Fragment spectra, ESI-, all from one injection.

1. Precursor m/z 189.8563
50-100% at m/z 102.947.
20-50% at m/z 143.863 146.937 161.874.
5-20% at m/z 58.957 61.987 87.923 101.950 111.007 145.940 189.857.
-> Reads as inorganic or metal-containing ion. Observed at 2.9 min. Energy setting: 30.

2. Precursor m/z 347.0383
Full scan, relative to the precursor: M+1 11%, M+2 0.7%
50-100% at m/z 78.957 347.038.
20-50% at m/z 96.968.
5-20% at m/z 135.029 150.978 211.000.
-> The ion is C10H12N4O8P-. A better scan would help confirm this. Much of the strong signal is not assigned to this ion. Observed at 2.9 min. Energy setting: 30.

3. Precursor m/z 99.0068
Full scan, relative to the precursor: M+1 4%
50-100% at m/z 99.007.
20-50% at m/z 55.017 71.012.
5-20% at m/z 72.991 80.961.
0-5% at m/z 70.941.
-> Precursor loses CO to 71.012, CO2 to 55.017. Observed at 2.9 min. Energy setting: 30.

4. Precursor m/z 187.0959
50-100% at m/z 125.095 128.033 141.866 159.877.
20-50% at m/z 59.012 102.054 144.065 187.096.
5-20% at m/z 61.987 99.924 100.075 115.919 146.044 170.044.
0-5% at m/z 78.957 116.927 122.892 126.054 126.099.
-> Best ion formula, uncertain: C9H15O4-. Much of the strong signal is not assigned to this ion. The spectrum may be mixed. Observed at 3.0 min. Energy setting: 30.

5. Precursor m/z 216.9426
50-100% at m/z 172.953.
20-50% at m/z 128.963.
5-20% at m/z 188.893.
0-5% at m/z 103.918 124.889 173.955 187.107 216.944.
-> Reads as inorganic or metal-containing ion. Observed at 3.0 min. Energy setting: 30.

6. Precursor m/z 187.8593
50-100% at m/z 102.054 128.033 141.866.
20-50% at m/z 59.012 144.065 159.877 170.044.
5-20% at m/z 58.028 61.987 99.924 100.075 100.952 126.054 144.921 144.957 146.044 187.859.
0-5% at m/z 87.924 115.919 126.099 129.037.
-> Reads as inorganic or metal-containing ion. A better scan would help confirm this. The spectrum may be mixed. Observed at 3.1 min. Energy setting: 30.

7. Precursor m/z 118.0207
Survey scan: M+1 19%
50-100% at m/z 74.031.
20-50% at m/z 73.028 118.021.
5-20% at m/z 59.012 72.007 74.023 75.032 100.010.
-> Precursor loses H2O to 100.010, CO2 to 74.031. Observed at 3.1 min. Energy setting: 30.

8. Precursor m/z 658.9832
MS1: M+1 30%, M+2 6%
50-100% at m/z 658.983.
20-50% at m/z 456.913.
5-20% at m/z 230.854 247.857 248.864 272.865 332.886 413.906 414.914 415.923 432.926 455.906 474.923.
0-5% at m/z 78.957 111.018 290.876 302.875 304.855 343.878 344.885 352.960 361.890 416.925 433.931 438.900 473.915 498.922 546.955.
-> Reads as inorganic or metal-containing ion. Observed at 3.1 min. Energy setting: 30.

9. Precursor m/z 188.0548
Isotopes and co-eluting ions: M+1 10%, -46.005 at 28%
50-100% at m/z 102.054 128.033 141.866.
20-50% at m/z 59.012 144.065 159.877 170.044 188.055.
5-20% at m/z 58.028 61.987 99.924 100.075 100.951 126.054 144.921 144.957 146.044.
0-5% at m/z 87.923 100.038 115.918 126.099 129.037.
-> The ion is C7H10NO5-. Much of the strong signal is not assigned to this ion. Observed at 3.1 min. Energy setting: 30.

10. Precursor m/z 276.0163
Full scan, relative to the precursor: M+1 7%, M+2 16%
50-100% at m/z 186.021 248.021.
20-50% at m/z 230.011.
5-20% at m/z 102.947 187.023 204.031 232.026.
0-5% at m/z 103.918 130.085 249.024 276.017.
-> Precursor loses CO to 248.021, CH2O2 to 230.011. Observed at 3.2 min. Energy setting: 30.

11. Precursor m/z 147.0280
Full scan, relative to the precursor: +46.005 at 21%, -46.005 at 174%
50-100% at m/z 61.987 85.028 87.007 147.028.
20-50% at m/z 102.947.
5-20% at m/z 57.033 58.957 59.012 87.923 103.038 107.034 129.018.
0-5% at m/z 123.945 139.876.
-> Precursor loses H2O to 129.018, C2H4O2 to 87.007. Observed at 3.3 min. Energy setting: 30.

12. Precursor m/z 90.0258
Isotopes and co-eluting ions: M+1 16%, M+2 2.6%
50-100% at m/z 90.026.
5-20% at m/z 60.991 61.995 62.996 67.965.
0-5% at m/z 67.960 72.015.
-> Precursor loses H2O to 72.015, C2H4 to 61.995. Observed at 3.3 min. Energy setting: 30.

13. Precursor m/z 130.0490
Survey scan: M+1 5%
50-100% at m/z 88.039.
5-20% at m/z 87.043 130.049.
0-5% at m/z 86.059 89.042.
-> Precursor loses C2H2O to 88.039, HNCO to 87.043. Observed at 3.4 min. Energy setting: 30.

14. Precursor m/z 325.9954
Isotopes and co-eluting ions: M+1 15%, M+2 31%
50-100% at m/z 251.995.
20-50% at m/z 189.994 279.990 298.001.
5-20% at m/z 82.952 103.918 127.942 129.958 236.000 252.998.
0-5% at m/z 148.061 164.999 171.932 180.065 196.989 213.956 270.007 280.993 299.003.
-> Precursor loses CO to 298.001, CH2O2 to 279.990, C2H2O3 to 251.995. Tentative formulas, best first: C6H15ClNO8P2- (score 0.26, explains 64%). Observed at 3.5 min. Energy setting: 30.

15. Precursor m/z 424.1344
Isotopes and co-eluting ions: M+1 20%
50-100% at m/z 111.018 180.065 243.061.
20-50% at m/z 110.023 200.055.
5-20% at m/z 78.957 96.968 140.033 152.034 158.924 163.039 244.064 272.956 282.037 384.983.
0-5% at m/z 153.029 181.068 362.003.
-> Unassigned. Observed at 3.5 min. Energy setting: 30.

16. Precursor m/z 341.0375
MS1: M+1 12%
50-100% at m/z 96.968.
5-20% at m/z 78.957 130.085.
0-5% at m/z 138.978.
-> Ion C9H14N2O10P-, likely [M-H]- of C9H15N2O10P; structure open. Much of the strong signal is not assigned to this ion. Observed at 3.5 min. Energy setting: 30.

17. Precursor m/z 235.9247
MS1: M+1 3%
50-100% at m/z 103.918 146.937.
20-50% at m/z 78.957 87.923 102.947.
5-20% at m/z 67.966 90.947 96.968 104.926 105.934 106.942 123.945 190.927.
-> Reads as inorganic or metal-containing ion. Observed at 3.5 min. Energy setting: 30.

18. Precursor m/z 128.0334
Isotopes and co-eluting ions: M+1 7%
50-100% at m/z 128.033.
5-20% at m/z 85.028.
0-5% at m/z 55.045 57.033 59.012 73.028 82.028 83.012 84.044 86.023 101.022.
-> Precursor loses HCN to 101.022, HNCO to 85.028, CH2O2 to 82.028. Observed at 3.5 min. Energy setting: 30.

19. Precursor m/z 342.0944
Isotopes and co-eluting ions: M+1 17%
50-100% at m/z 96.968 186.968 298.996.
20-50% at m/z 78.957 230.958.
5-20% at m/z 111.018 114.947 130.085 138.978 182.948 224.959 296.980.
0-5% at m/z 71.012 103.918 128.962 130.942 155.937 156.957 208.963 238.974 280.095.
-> The ion is C11H21NO9P-. Much of the strong signal is not assigned to this ion. Observed at 3.6 min. Energy setting: 30.

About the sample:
Organism or sample type: Homo sapiens
Strain: RKO
Genotype: SIRT3 knockdown (shSIRT3)
Treatment: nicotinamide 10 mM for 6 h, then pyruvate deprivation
Method: negative mode, HSS T3 reversed phase
Time: 72 h pyruvate deprivation
Material: colorectal cancer cells
Title: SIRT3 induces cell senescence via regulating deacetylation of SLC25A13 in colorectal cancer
